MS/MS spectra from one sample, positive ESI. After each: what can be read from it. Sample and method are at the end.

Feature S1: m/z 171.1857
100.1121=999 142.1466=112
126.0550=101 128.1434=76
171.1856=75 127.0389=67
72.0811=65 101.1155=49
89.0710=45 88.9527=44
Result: Likely formula C10H22N2 ([M+H]+, ion C10H23N2+). Retention 265 s.
Assigned peaks: 72.0811 = C4H10N+ (C6H13N lost) | 100.1121 = C6H14N+ (C4H9N lost) | 128.1434 = C8H18N+ (C2H5N lost) | 171.1856 = C10H23N2+ (precursor)

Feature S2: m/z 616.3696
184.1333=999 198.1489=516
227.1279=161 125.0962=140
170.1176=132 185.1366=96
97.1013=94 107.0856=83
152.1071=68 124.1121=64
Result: Best ion formula, uncertain: C31H54NO11+. This ion alone may not settle the call. Retention 265 s.
Assigned peaks: 97.1013 = C7H13+ | 107.0856 = C8H11+ | 124.1121 = C8H14N+ | 125.0962 = C8H13O+ | 152.1071 = C9H14NO+ | 170.1176 = C9H16NO2+ | 184.1333 = C10H18NO2+ | 198.1489 = C11H20NO2+ | 227.1279 = C12H19O4+

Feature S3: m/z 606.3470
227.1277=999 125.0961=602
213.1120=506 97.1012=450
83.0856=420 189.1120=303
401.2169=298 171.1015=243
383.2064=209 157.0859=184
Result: Best ion formula, uncertain: C29H52NO12+. Retention 266 s.
Assigned peaks: 83.0856 = C6H11+ | 97.1012 = C7H13+ | 125.0961 = C8H13O+ | 157.0859 = C8H13O3+ | 171.1015 = C9H15O3+ | 189.1120 = C9H17O4+ | 213.1120 = C11H17O4+ | 227.1277 = C12H19O4+ | 383.2064 = C20H31O7+ | 401.2169 = C20H33O8+

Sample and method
Source: Homo sapiens
MS platform: Q Exactive
Run details: material: human milk
Tags: Human milk, Breastmilk
Repository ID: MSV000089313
